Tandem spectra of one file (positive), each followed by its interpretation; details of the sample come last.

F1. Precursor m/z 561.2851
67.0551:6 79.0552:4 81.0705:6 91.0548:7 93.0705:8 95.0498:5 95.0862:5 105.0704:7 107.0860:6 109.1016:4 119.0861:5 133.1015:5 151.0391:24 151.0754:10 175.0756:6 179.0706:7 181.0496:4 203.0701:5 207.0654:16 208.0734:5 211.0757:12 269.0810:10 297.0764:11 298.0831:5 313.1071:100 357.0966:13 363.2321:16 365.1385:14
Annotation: Ranked ion formulas (unconfirmed): C34H41O7+ (score 0.79, explains 86%). Assuming C34H41O7+: peaks explained: 365.1385 C22H21O5+, 363.2321 C25H31O2+, 357.0966 C19H17O7+, 313.1071 C18H17O5+, 297.0764 C17H13O5+, 269.0810 C16H13O4+, 211.0757 C14H11O2+, 207.0654 C11H11O4+, 203.0701 C12H11O3+, 179.0706 C10H11O3+, 175.0756 C11H11O2+, 151.0754 C9H11O2+, 151.0391 C8H7O3+, 133.1015 C10H13+, 119.0861 C9H11+, 107.0860 C8H11+, 105.0704 C8H9+, 95.0862 C7H11+, 95.0498 C6H7O+, 93.0705 C7H9+, 91.0548 C7H7+, 81.0705 C6H9+, 67.0551 C5H7+. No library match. Energy setting: 27.5.

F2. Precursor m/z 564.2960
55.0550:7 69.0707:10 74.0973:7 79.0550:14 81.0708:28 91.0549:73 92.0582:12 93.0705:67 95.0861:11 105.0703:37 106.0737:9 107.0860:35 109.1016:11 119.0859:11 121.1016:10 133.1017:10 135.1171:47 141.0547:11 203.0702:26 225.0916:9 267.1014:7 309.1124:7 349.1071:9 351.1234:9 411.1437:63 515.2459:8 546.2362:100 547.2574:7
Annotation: Fragments with one fitting formula: 141.0547 C7H9O3+, 135.1171 C10H15+, 133.1017 C10H13+, 121.1016 C9H13+, 119.0859 C9H11+, 109.1016 C8H13+, 107.0860 C8H11+, 105.0703 C8H9+, 95.0861 C7H11+. Formula: undetermined. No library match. Energy setting: 27.5.

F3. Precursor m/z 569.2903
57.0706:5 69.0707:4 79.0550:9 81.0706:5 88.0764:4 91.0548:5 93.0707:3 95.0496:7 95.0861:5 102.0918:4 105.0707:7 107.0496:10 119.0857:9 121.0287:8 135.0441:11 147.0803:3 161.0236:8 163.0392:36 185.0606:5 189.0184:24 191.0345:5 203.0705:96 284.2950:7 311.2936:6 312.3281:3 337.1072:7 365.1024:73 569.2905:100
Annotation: Ranked ion formulas (unconfirmed): C36H41O6+ (score 0.69, explains 79%). The first would be C36H40O6 as [M+H]+. Assuming C36H41O6+: fragments: 365.1024 C21H17O6+, 337.1072 C20H17O5+, 203.0705 C12H11O3+, 191.0345 C10H7O4+, 185.0606 C12H9O2+, 163.0392 C9H7O3+, 161.0236 C9H5O3+, 135.0441 C8H7O2+, 121.0287 C7H5O2+, 119.0857 C9H11+, 107.0496 C7H7O+, 105.0707 C8H9+, 95.0861 C7H11+, 95.0496 C6H7O+, 91.0548 C7H7+, 81.0706 C6H9+, 79.0550 C6H7+, 69.0707 C5H9+, 57.0706 C4H9+. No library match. Energy setting: 27.5.

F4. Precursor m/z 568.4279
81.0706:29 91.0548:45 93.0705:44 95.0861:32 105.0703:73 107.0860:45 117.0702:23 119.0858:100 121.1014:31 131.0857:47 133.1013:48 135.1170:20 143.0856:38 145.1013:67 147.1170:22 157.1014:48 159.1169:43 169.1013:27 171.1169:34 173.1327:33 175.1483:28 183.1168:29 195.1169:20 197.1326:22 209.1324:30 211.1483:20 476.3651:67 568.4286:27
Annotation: Fragments with one fitting formula: 173.1327 C13H17+, 171.1169 C13H15+, 169.1013 C13H13+, 159.1169 C12H15+, 157.1014 C12H13+, 147.1170 C11H15+, 145.1013 C11H13+, 143.0856 C11H11+, 135.1170 C10H15+, 133.1013 C10H13+, 131.0857 C10H11+, 121.1014 C9H13+, 119.0858 C9H11+, 117.0702 C9H9+, 107.0860 C8H11+, 105.0703 C8H9+, 95.0861 C7H11+, 93.0705 C7H9+. Ranked ion formulas (unconfirmed): C36H59NO2P+ (score 0.08, explains 96%). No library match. Energy setting: 27.5.

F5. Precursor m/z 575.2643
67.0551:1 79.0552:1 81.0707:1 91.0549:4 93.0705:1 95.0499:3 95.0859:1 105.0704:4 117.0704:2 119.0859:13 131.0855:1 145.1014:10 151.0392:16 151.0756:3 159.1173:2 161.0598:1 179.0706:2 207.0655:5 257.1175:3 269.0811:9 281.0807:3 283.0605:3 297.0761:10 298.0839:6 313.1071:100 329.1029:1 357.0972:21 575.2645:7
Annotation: Ranked ion formulas (unconfirmed): C34H39O8+ (score 0.85, explains 93%). The first would be C34H38O8 as [M+H]+. Assuming C34H39O8+: assigned ions: 357.0972 C19H17O7+, 313.1071 C18H17O5+, 297.0761 C17H13O5+, 269.0811 C16H13O4+, 207.0655 C11H11O4+, 151.0392 C8H7O3+, 145.1014 C11H13+, 119.0859 C9H11+, 91.0549 C7H7+. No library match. Energy setting: 27.5.

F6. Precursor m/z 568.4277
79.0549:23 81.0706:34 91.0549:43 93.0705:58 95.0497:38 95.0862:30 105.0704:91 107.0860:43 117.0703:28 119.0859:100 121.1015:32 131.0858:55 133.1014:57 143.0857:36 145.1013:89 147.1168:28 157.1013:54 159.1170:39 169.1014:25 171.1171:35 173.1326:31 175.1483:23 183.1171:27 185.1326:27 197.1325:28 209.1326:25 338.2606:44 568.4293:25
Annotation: Fragments with one fitting formula: 173.1326 C13H17+, 171.1171 C13H15+, 169.1014 C13H13+, 159.1170 C12H15+, 157.1013 C12H13+, 147.1168 C11H15+, 145.1013 C11H13+, 143.0857 C11H11+, 133.1014 C10H13+, 131.0858 C10H11+, 121.1015 C9H13+, 119.0859 C9H11+, 117.0703 C9H9+, 107.0860 C8H11+, 105.0704 C8H9+, 95.0497 C6H7O+. Formula: undetermined. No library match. Energy setting: 27.5.

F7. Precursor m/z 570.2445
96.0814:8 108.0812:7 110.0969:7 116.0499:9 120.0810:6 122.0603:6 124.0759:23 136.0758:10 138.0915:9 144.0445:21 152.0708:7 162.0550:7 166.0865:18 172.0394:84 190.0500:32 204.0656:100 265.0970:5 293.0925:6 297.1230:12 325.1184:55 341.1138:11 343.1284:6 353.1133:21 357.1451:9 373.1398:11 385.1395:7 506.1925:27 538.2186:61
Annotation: Precursor loses CH4O to 538.2186. Fragments with one fitting formula: 166.0865 C9H12NO2+, 152.0708 C8H10NO2+, 138.0915 C8H12NO+, 136.0758 C8H10NO+, 124.0759 C7H10NO+, 122.0603 C7H8NO+, 120.0810 C8H10N+, 116.0499 C8H6N+, 110.0969 C7H12N+, 108.0812 C7H10N+. Ranked ion formulas (unconfirmed): C29H36N3O9+ (score 0.18, explains 97%). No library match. Energy setting: 27.5.

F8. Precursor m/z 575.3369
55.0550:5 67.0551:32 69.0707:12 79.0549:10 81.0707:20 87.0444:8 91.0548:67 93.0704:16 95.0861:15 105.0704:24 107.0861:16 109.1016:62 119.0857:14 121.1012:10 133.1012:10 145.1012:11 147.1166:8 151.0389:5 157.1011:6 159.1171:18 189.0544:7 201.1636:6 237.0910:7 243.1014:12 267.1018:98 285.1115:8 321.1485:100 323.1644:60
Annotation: Ion formula probably C36H47O6+. Energy setting: 27.5.
Annotated peaks: 55.0550 = C4H7+; 67.0551 = C5H7+; 69.0707 = C5H9+; 79.0549 = C6H7+; 81.0707 = C6H9+; 87.0444 = C4H7O2+; 91.0548 = C7H7+; 93.0704 = C7H9+; 95.0861 = C7H11+; 105.0704 = C8H9+; 107.0861 = C8H11+; 109.1016 = C8H13+; 119.0857 = C9H11+; 121.1012 = C9H13+; 133.1012 = C10H13+; 145.1012 = C11H13+; 147.1166 = C11H15+; 151.0389 = C8H7O3+; 157.1011 = C12H13+; 159.1171 = C12H15+; 189.0544 = C11H9O3+; 201.1636 = C15H21+; 237.0910 = C16H13O2+; 243.1014 = C15H15O3+; 267.1018 = C17H15O3+; 321.1485 = C21H21O3+; 323.1644 = C21H23O3+

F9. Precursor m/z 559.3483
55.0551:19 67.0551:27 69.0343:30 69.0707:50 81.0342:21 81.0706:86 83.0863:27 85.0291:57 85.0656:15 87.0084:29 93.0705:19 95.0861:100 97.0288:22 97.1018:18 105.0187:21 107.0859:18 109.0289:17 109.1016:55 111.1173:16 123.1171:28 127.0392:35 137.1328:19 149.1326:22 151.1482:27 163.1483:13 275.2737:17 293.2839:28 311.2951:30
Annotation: Fragments with one fitting formula: 163.1483 C12H19+, 151.1482 C11H19+, 149.1326 C11H17+, 137.1328 C10H17+, 127.0392 C6H7O3+, 123.1171 C9H15+, 111.1173 C8H15+, 109.1016 C8H13+, 109.0289 C6H5O2+, 107.0859 C8H11+, 105.0187 C3H5O4+, 97.0288 C5H5O2+, 95.0861 C7H11+. Formula: undetermined. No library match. Energy setting: 27.5.

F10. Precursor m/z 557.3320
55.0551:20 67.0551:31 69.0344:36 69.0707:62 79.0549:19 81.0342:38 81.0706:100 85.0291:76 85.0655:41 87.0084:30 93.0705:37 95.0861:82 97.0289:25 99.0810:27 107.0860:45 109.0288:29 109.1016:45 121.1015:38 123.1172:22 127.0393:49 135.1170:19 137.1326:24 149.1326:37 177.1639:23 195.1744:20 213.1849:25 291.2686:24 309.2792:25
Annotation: Likely formula C29H48O10 ([M+H]+, ion C29H49O10+). Energy setting: 27.5.
Annotated peaks: 55.0551 = C4H7+; 67.0551 = C5H7+; 69.0344 = C4H5O+; 69.0707 = C5H9+; 79.0549 = C6H7+; 81.0342 = C5H5O+; 81.0706 = C6H9+; 85.0291 = C4H5O2+; 85.0655 = C5H9O+; 87.0084 = C3H3O3+; 93.0705 = C7H9+; 95.0861 = C7H11+; 97.0289 = C5H5O2+; 99.0810 = C6H11O+; 107.0860 = C8H11+; 109.0288 = C6H5O2+; 109.1016 = C8H13+; 121.1015 = C9H13+; 123.1172 = C9H15+; 127.0393 = C6H7O3+; 135.1170 = C10H15+; 137.1326 = C10H17+; 149.1326 = C11H17+; 177.1639 = C13H21+; 195.1744 = C13H23O+; 213.1849 = C13H25O2+; 291.2686 = C20H35O+; 309.2792 = C20H37O2+

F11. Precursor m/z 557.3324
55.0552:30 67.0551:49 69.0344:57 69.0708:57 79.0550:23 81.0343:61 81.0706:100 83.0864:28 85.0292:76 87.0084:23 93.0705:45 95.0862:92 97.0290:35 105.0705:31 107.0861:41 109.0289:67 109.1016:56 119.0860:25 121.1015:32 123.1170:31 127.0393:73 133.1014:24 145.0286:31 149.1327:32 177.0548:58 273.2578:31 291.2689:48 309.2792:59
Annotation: Likely formula C29H48O10 ([M+H]+, ion C29H49O10+). Energy setting: 27.5.
Annotated peaks: 55.0552 = C4H7+; 67.0551 = C5H7+; 69.0344 = C4H5O+; 69.0708 = C5H9+; 79.0550 = C6H7+; 81.0343 = C5H5O+; 81.0706 = C6H9+; 83.0864 = C6H11+; 85.0292 = C4H5O2+; 87.0084 = C3H3O3+; 93.0705 = C7H9+; 95.0862 = C7H11+; 97.0290 = C5H5O2+; 105.0705 = C8H9+; 107.0861 = C8H11+; 109.0289 = C6H5O2+; 109.1016 = C8H13+; 119.0860 = C9H11+; 121.1015 = C9H13+; 123.1170 = C9H15+; 127.0393 = C6H7O3+; 133.1014 = C10H13+; 145.0286 = C9H5O2+; 149.1327 = C11H17+; 177.0548 = C10H9O3+; 273.2578 = C20H33+; 291.2689 = C20H35O+; 309.2792 = C20H37O2+

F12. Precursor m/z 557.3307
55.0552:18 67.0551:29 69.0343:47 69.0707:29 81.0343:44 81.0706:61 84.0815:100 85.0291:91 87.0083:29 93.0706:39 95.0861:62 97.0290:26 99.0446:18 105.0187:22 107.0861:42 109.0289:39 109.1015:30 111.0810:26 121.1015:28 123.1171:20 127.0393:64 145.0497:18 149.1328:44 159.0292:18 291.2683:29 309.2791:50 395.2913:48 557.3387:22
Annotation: Fragments with one fitting formula: 159.0292 C6H7O5+, 149.1328 C11H17+, 145.0497 C6H9O4+, 127.0393 C6H7O3+, 123.1171 C9H15+, 121.1015 C9H13+, 111.0810 C7H11O+, 109.1015 C8H13+, 109.0289 C6H5O2+, 107.0861 C8H11+, 105.0187 C3H5O4+, 99.0446 C5H7O2+, 97.0290 C5H5O2+. Formula: undetermined. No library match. Energy setting: 27.5.

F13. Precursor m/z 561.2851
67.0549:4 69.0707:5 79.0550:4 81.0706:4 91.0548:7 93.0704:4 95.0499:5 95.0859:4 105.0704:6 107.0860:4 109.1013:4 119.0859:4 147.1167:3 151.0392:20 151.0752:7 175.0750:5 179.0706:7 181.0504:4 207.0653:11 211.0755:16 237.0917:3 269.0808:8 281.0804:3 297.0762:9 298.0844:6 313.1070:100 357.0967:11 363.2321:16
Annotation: Ranked ion formulas (unconfirmed): C34H41O7+ (score 0.74, explains 82%). The first would be C34H40O7 as [M+H]+. Assuming C34H41O7+: fragments: 363.2321 C25H31O2+, 357.0967 C19H17O7+, 313.1070 C18H17O5+, 297.0762 C17H13O5+, 269.0808 C16H13O4+, 211.0755 C14H11O2+, 207.0653 C11H11O4+, 179.0706 C10H11O3+, 175.0750 C11H11O2+, 151.0752 C9H11O2+, 151.0392 C8H7O3+, 119.0859 C9H11+, 105.0704 C8H9+, 95.0859 C7H11+, 95.0499 C6H7O+, 91.0548 C7H7+, 81.0706 C6H9+, 69.0707 C5H9+. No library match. Energy setting: 27.5.

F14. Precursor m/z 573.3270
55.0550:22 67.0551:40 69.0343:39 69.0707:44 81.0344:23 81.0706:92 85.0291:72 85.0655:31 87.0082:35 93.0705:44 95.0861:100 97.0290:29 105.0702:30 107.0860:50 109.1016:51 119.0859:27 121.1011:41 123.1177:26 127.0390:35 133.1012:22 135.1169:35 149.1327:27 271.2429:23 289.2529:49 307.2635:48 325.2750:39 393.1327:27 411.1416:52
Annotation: Likely formula C29H48O11 ([M+H]+, ion C29H49O11+). Energy setting: 27.5.
Annotated peaks: 55.0550 = C4H7+; 67.0551 = C5H7+; 69.0343 = C4H5O+; 69.0707 = C5H9+; 81.0344 = C5H5O+; 81.0706 = C6H9+; 85.0291 = C4H5O2+; 85.0655 = C5H9O+; 87.0082 = C3H3O3+; 93.0705 = C7H9+; 95.0861 = C7H11+; 97.0290 = C5H5O2+; 105.0702 = C8H9+; 107.0860 = C8H11+; 109.1016 = C8H13+; 119.0859 = C9H11+; 121.1011 = C9H13+; 123.1177 = C9H15+; 127.0390 = C6H7O3+; 133.1012 = C10H13+; 135.1169 = C10H15+; 149.1327 = C11H17+; 271.2429 = C20H31+; 289.2529 = C20H33O+; 307.2635 = C20H35O2+; 325.2750 = C20H37O3+

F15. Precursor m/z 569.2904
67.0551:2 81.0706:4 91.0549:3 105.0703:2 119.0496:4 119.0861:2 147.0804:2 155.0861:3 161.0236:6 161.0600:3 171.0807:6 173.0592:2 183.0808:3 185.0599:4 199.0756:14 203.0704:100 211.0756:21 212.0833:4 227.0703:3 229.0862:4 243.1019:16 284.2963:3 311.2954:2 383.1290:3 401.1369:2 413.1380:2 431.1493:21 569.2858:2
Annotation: Ranked ion formulas (unconfirmed): C36H41O6+ (score 0.71, explains 88%). The first would be C36H40O6 as [M+H]+. Assuming C36H41O6+: assigned ions: 431.1493 C26H23O6+, 243.1019 C15H15O3+, 211.0756 C14H11O2+, 203.0704 C12H11O3+, 199.0756 C13H11O2+, 171.0807 C12H11O+, 161.0236 C9H5O3+. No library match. Energy setting: 27.5.

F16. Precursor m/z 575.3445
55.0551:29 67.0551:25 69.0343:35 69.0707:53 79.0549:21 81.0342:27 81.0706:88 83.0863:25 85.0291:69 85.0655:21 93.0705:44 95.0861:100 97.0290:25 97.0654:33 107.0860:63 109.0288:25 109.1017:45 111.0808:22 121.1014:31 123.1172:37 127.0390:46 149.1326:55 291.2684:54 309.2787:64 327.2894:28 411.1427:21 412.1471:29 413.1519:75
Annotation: Likely formula C29H50O11 ([M+H]+, ion C29H51O11+). Class: Prenol lipids. Energy setting: 27.5.
Annotated peaks: 55.0551 = C4H7+; 67.0551 = C5H7+; 69.0343 = C4H5O+; 69.0707 = C5H9+; 79.0549 = C6H7+; 81.0342 = C5H5O+; 81.0706 = C6H9+; 83.0863 = C6H11+; 85.0291 = C4H5O2+; 85.0655 = C5H9O+; 93.0705 = C7H9+; 95.0861 = C7H11+; 97.0290 = C5H5O2+; 97.0654 = C6H9O+; 107.0860 = C8H11+; 109.0288 = C6H5O2+; 109.1017 = C8H13+; 111.0808 = C7H11O+; 121.1014 = C9H13+; 123.1172 = C9H15+; 127.0390 = C6H7O3+; 149.1326 = C11H17+; 291.2684 = C20H35O+; 309.2787 = C20H37O2+; 327.2894 = C20H39O3+

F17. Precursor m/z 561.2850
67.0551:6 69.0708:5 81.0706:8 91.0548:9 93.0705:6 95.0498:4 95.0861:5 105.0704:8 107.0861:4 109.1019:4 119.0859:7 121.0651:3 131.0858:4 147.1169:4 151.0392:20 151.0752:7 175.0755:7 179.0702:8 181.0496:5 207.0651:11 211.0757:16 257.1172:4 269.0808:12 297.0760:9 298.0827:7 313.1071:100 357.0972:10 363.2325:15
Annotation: Ranked ion formulas (unconfirmed): C34H41O7+ (score 0.74, explains 81%). Assuming C34H41O7+: peaks explained: 363.2325 C25H31O2+, 357.0972 C19H17O7+, 313.1071 C18H17O5+, 297.0760 C17H13O5+, 269.0808 C16H13O4+, 257.1172 C16H17O3+, 211.0757 C14H11O2+, 207.0651 C11H11O4+, 181.0496 C9H9O4+, 179.0702 C10H11O3+, 175.0755 C11H11O2+, 151.0752 C9H11O2+, 151.0392 C8H7O3+, 131.0858 C10H11+, 119.0859 C9H11+, 105.0704 C8H9+, 95.0861 C7H11+, 95.0498 C6H7O+, 93.0705 C7H9+, 91.0548 C7H7+, 81.0706 C6H9+, 69.0708 C5H9+, 67.0551 C5H7+. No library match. Energy setting: 27.5.

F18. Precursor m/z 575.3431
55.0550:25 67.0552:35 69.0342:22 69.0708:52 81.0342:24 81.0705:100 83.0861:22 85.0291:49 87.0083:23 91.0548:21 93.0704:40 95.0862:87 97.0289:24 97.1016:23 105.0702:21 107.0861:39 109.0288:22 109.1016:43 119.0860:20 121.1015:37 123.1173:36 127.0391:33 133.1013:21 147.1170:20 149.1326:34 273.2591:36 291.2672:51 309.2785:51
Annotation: Likely formula C29H50O11 ([M+H]+, ion C29H51O11+). Class: Prenol lipids. Energy setting: 27.5.
Annotated peaks: 55.0550 = C4H7+; 67.0552 = C5H7+; 69.0342 = C4H5O+; 69.0708 = C5H9+; 81.0342 = C5H5O+; 81.0705 = C6H9+; 83.0861 = C6H11+; 85.0291 = C4H5O2+; 87.0083 = C3H3O3+; 91.0548 = C7H7+; 93.0704 = C7H9+; 95.0862 = C7H11+; 97.0289 = C5H5O2+; 97.1016 = C7H13+; 105.0702 = C8H9+; 107.0861 = C8H11+; 109.0288 = C6H5O2+; 109.1016 = C8H13+; 119.0860 = C9H11+; 121.1015 = C9H13+; 123.1173 = C9H15+; 127.0391 = C6H7O3+; 133.1013 = C10H13+; 147.1170 = C11H15+; 149.1326 = C11H17+; 309.2785 = C20H37O2+

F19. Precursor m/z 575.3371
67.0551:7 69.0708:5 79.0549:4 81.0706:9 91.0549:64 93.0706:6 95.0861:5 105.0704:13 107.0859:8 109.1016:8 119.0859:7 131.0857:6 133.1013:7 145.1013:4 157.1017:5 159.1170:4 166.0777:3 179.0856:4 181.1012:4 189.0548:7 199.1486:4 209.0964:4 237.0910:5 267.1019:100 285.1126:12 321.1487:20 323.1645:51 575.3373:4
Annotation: Ion formula probably C36H47O6+. Energy setting: 27.5.
Annotated peaks: 67.0551 = C5H7+; 69.0708 = C5H9+; 81.0706 = C6H9+; 91.0549 = C7H7+; 93.0706 = C7H9+; 95.0861 = C7H11+; 105.0704 = C8H9+; 107.0859 = C8H11+; 109.1016 = C8H13+; 119.0859 = C9H11+; 131.0857 = C10H11+; 133.1013 = C10H13+; 145.1013 = C11H13+; 157.1017 = C12H13+; 159.1170 = C12H15+; 189.0548 = C11H9O3+; 199.1486 = C15H19+; 209.0964 = C15H13O+; 237.0910 = C16H13O2+; 267.1019 = C17H15O3+; 285.1126 = C17H17O4+; 321.1487 = C21H21O3+; 323.1645 = C21H23O3+; 575.3373 = precursor

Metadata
Organism listed for the study: Amorpha fruticosa
MS platform: Q Exactive
Study: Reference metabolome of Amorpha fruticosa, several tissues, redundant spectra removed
